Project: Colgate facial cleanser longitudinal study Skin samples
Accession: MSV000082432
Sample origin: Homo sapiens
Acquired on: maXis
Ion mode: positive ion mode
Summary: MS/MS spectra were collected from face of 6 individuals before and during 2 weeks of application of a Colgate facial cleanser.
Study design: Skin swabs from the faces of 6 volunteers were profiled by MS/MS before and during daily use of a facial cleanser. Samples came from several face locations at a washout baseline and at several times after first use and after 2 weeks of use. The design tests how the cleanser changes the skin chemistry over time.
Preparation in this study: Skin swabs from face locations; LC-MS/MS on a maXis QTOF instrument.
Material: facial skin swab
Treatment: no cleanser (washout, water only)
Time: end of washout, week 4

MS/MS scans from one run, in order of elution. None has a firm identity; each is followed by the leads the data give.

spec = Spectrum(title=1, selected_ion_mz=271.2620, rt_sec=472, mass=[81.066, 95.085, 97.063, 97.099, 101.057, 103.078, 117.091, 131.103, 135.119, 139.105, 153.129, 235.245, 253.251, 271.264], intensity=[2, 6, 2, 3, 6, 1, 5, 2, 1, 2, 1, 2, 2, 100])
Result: The ion is C17H35O2+.

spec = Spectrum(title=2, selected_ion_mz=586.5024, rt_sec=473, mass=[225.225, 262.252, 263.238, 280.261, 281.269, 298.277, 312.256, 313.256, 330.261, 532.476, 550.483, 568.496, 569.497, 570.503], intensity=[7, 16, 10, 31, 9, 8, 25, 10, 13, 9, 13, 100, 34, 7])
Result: A weak lead: Cer 34:1;O5, C34H67NO6, [M+H]+.
Peaks:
568.496 C34H66NO5+
550.483 C34H64NO4+
532.476 C34H62NO3+
330.261 C18H36NO4+
280.261 C18H34NO+
263.238 C18H31O+
262.252 C18H32N+

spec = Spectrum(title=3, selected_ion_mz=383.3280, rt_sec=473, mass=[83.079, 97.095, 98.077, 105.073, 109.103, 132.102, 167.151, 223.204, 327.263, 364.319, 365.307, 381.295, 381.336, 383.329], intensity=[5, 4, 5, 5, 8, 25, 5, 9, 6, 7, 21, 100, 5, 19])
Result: Tentative composition C27H43O+. This scan alone may not settle the call. Some main peaks are unassigned, so the spectrum may be mixed.

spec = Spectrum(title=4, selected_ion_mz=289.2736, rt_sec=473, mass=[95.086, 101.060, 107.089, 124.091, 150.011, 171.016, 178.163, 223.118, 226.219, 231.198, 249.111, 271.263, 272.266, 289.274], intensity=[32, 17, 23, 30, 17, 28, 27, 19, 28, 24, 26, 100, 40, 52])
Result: Tentative composition C17H37O3+. This ion alone may not settle the call.

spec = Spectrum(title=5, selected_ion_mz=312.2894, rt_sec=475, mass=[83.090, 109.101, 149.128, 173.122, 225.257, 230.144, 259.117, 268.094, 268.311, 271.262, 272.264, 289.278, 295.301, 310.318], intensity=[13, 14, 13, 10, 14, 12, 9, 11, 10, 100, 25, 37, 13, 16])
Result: The ion is C19H38NO2+.

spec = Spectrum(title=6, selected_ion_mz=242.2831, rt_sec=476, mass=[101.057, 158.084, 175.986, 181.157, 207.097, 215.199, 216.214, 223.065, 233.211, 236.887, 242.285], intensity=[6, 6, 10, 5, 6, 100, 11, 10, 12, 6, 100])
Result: Tentative composition C16H36N+. Some main peaks are unassigned, so the spectrum may be mixed.

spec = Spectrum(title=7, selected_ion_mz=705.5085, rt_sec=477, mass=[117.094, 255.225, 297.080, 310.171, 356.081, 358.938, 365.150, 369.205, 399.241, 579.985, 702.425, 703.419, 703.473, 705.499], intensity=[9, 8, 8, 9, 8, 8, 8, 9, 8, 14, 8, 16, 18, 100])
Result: Tentative composition C36H74NaO11+. This ion alone may not settle the call.

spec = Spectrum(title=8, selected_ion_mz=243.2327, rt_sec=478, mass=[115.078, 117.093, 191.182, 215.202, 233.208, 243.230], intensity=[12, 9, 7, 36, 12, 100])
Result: Tentative composition C15H31O2+. This scan alone may not settle the call.

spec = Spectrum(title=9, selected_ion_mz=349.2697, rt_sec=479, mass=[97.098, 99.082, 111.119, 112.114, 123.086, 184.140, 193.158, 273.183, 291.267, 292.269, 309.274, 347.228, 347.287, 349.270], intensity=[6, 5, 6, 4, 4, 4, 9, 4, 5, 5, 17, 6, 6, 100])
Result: The ion is C20H38NaO3+. This ion alone may not settle the call.

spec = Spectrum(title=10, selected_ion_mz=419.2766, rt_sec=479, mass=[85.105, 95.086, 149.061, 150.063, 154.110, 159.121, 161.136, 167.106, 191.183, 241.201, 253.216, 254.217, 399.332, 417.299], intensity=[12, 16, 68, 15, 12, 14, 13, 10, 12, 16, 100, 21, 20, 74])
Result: Tentative composition C25H39O5+. This scan alone may not settle the call.

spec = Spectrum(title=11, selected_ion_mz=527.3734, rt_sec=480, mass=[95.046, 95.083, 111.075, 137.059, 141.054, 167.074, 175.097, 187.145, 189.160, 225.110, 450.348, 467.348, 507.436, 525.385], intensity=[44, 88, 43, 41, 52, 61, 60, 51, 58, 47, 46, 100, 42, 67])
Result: Tentative composition C33H51O5+. This scan alone may not settle the call. Some main peaks are unassigned, so the spectrum may be mixed.

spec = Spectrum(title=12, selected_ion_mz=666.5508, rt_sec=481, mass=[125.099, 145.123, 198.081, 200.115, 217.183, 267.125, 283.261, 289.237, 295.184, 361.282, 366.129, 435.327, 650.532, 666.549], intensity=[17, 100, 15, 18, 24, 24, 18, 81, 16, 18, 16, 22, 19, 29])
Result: Tentative composition C36H76NO9+. This scan alone may not settle the call.

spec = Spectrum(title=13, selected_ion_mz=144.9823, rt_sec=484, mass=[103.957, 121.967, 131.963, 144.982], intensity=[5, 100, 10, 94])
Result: Reads as inorganic or metal-containing ion.

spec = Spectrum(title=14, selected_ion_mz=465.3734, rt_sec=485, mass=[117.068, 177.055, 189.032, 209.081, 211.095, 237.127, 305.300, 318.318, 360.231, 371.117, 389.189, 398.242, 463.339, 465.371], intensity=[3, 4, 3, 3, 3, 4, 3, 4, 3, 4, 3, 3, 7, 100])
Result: No confident match or formula.

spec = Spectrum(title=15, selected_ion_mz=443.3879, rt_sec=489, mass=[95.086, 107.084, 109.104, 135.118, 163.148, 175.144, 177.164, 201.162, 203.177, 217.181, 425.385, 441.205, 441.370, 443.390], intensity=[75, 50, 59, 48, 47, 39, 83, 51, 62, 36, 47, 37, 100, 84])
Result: The ion is C30H51O2+.

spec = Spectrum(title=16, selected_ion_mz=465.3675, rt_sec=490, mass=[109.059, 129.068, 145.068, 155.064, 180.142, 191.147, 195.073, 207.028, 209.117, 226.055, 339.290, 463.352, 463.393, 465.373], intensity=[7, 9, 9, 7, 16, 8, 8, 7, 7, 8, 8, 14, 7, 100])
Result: Tentative composition C30H50NaO2+. This ion alone may not settle the call.

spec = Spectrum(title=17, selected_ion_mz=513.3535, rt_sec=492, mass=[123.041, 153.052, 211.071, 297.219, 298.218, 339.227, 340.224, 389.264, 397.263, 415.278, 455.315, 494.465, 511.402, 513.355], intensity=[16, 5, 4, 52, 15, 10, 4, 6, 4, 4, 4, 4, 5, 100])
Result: Tentative composition C32H49O5+. This scan alone may not settle the call.
Peaks:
513.355 precursor
455.315 C29H43O4+
297.219 C21H29O+

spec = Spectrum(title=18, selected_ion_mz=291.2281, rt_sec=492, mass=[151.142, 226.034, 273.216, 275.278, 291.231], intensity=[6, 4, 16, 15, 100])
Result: The ion is C17H32NaO2+. This ion alone may not settle the call.

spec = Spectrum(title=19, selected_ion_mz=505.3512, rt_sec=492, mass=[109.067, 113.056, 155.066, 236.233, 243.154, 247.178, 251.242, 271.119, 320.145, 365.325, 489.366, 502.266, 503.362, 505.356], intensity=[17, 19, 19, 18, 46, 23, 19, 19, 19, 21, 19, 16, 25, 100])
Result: No annotation.

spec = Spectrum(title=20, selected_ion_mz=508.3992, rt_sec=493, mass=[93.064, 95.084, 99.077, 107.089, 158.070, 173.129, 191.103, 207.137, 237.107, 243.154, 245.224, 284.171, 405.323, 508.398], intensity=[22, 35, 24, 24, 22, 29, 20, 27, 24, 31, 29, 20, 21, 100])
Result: Tentative composition C30H54NO5+.

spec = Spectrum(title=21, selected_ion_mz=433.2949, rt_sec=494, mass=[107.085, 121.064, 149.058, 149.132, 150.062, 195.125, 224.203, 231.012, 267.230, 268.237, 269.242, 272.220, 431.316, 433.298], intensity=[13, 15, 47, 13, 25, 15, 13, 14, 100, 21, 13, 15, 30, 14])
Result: Tentative composition C26H41O5+.

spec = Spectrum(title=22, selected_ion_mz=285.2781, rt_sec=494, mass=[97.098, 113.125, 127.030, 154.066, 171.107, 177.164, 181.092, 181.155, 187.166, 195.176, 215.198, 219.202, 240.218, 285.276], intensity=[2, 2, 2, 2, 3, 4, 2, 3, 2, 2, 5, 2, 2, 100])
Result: Tentative composition C18H37O2+.

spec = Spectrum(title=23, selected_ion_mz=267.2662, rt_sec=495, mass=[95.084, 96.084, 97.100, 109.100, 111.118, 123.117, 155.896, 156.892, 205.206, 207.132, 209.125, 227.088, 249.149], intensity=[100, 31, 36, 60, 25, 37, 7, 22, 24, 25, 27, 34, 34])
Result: The ion is C18H35O+. This scan alone may not settle the call.
Peaks:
123.117 C9H15+
109.100 C8H13+
97.100 C7H13+
95.084 C7H11+

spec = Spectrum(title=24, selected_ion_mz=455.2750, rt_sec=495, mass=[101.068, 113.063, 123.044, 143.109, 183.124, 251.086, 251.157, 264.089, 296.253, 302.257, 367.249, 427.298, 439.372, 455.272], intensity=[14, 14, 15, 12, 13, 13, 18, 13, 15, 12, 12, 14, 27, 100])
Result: Tentative composition C26H40NaO5+. This ion alone may not settle the call. Some main peaks are unassigned, so the spectrum may be mixed.

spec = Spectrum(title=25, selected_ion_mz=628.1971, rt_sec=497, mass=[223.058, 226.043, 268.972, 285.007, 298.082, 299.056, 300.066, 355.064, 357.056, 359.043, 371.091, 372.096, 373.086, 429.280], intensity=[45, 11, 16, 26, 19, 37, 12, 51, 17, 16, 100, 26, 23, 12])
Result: Reads as siloxane background ion. This scan alone may not settle the call.

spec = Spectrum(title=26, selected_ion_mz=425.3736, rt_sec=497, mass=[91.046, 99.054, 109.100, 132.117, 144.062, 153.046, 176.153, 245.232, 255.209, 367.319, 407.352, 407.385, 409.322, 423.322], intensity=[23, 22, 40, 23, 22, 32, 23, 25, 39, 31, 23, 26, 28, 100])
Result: Tentative composition C30H49O+. This scan alone may not settle the call. Some main peaks are unassigned, so the spectrum may be mixed.

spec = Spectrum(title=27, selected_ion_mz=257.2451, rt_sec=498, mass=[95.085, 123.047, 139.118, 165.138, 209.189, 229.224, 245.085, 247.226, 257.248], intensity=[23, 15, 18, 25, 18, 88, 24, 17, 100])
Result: Tentative composition C16H33O2+. This scan alone may not settle the call.

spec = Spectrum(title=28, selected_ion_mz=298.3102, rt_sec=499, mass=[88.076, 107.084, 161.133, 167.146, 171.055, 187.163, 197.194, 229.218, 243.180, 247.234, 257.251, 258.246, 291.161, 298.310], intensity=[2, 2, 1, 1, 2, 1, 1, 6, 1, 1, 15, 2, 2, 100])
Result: Tentative composition C19H40NO+.

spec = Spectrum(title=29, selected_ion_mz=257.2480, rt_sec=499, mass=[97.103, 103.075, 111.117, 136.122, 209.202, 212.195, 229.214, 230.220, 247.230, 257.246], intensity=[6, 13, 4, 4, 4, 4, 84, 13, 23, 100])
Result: [M+H]+ of C16H32O2; a weak lead is Ethyl myristate, CCCCCCCCCCCCCC(=O)OCC or something close to it. Class: Fatty Acyls.
Peaks:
257.246 precursor
229.214 C14H29O2+
111.117 C8H15+
103.075 C5H11O2+
Structure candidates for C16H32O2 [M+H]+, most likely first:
Ethyl myristate, CCCCCCCCCCCCCC(=O)OCC 67%
other 33%
